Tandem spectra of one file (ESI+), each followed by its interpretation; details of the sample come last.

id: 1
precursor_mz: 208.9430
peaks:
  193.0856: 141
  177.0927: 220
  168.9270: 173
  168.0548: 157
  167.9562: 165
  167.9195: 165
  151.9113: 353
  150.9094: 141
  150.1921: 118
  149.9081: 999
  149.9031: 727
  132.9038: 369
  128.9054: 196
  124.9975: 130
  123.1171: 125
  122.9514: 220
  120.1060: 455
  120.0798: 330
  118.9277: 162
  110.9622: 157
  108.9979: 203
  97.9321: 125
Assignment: Likely inorganic or metal-containing ion. A better scan would help confirm this. Retention 3.2 min. Collision energy 15.

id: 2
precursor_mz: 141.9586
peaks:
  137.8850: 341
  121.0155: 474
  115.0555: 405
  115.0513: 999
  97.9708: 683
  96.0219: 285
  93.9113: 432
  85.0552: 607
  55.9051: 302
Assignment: Likely inorganic or metal-containing ion. A better scan would help confirm this. Retention 1.5 min. Collision energy 15.

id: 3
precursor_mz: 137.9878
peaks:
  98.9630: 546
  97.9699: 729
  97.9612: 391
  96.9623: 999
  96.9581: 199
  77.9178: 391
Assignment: Likely inorganic or metal-containing ion. A better scan would help confirm this. Retention 1.5 min. Collision energy 15.

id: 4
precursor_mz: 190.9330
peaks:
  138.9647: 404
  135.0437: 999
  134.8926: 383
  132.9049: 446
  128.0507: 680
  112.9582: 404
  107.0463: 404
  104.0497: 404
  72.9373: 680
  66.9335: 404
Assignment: Likely inorganic or metal-containing ion. A better scan would help confirm this. Retention 3.0 min. Collision energy 15.

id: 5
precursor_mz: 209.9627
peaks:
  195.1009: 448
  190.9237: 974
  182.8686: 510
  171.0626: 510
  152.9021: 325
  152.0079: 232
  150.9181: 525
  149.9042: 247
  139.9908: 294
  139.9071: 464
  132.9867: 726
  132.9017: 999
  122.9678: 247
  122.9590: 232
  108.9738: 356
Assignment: Likely inorganic or metal-containing ion. A better scan would help confirm this. Retention 1.6 min. Collision energy 15.

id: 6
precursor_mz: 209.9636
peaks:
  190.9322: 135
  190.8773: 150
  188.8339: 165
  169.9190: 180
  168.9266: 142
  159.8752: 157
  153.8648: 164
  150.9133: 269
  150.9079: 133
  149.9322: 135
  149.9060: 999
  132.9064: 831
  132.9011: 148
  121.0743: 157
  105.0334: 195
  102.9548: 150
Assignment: Likely inorganic or metal-containing ion. A better scan would help confirm this. Retention 1.8 min. Collision energy 15.

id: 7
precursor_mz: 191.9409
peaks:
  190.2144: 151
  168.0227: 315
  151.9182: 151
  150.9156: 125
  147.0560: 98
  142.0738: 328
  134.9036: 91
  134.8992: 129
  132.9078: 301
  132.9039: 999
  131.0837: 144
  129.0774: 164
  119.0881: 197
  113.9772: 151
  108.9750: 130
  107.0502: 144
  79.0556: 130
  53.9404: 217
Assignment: Likely inorganic or metal-containing ion. A better scan would help confirm this. Retention 1.5 min. Collision energy 15.

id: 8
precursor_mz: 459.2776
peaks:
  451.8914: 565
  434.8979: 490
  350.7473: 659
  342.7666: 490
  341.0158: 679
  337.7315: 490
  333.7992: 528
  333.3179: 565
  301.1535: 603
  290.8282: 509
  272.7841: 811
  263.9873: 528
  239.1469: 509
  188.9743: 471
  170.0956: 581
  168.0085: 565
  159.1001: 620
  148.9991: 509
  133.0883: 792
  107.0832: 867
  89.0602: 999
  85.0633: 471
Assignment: Tentative composition C20H43O11+. This ion alone may not settle the call. Some main peaks are unassigned, so the spectrum may be mixed. Retention 2.6 min. Collision energy 15.

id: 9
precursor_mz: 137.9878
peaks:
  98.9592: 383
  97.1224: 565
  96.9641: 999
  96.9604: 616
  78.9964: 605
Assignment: Likely inorganic or metal-containing ion. A better scan would help confirm this. Retention 1.7 min. Collision energy 15.

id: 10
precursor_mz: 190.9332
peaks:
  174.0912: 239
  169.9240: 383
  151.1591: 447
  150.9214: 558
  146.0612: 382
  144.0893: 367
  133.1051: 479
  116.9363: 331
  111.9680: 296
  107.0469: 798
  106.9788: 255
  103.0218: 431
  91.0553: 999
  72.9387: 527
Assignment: Likely inorganic or metal-containing ion. A better scan would help confirm this. Retention 2.7 min. Collision energy 15.

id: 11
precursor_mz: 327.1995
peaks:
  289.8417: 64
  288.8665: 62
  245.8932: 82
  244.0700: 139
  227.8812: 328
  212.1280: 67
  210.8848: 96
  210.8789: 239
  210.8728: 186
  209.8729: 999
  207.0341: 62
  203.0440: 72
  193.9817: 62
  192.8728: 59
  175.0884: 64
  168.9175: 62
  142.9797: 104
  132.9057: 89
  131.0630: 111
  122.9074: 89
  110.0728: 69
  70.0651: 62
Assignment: Unknown. Retention 2.0 min. Collision energy 15.

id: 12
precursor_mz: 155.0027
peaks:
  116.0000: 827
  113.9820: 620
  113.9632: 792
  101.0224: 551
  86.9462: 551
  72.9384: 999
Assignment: Likely inorganic or metal-containing ion. A better scan would help confirm this. Retention 1.5 min. Collision energy 15.

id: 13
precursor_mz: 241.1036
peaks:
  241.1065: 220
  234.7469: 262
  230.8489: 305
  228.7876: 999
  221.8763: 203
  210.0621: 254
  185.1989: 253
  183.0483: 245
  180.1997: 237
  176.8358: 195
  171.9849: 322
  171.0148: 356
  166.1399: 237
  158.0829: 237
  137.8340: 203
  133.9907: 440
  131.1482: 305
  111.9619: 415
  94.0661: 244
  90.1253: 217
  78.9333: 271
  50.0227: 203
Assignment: Precursor loses CH5N to 210.0621. Retention 3.1 min. Collision energy 15.

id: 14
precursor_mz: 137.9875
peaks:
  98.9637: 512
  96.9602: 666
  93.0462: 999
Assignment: Likely inorganic or metal-containing ion. A better scan would help confirm this. Retention 3.1 min. Collision energy 15.

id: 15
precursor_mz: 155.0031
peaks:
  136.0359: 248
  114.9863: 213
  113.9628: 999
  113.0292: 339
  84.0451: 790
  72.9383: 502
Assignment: Likely inorganic or metal-containing ion. A better scan would help confirm this. Retention 1.7 min. Collision energy 15.

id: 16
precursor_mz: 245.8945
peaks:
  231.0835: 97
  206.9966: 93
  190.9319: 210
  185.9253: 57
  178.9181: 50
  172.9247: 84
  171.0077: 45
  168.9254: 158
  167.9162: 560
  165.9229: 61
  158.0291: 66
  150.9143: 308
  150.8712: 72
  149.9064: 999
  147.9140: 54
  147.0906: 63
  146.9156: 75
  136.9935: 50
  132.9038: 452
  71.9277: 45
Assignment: Likely inorganic or metal-containing ion. Retention 3.2 min. Collision energy 15.

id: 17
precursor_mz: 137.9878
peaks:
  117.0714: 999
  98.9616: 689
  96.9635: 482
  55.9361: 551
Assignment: Likely inorganic or metal-containing ion. A better scan would help confirm this. Retention 3.0 min. Collision energy 15.

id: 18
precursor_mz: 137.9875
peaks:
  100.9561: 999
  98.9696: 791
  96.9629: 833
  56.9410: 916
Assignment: Likely inorganic or metal-containing ion. A better scan would help confirm this. Retention 3.2 min. Collision energy 15.

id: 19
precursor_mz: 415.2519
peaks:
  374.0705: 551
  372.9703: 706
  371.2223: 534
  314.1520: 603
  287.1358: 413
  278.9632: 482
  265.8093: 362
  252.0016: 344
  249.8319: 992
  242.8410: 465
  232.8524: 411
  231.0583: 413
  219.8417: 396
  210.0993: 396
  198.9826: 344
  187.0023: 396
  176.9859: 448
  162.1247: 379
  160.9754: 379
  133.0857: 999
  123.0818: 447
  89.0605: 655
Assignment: Tentative composition C18H39O10+. Some main peaks are unassigned, so the spectrum may be mixed. Retention 2.5 min. Collision energy 15.

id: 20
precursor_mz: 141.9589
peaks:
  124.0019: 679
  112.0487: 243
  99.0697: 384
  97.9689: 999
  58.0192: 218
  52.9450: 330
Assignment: Likely inorganic or metal-containing ion. A better scan would help confirm this. Retention 1.7 min. Collision energy 15.

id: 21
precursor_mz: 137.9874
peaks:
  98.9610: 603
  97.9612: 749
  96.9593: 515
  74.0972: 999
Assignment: Likely inorganic or metal-containing ion. A better scan would help confirm this. Retention 2.7 min. Collision energy 15.

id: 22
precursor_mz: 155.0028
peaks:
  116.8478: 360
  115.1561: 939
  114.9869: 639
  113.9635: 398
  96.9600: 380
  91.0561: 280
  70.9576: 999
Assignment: Likely inorganic or metal-containing ion. A better scan would help confirm this. Retention 1.4 min. Collision energy 15.

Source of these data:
Acquired on: Waters SYNAPT G2-S
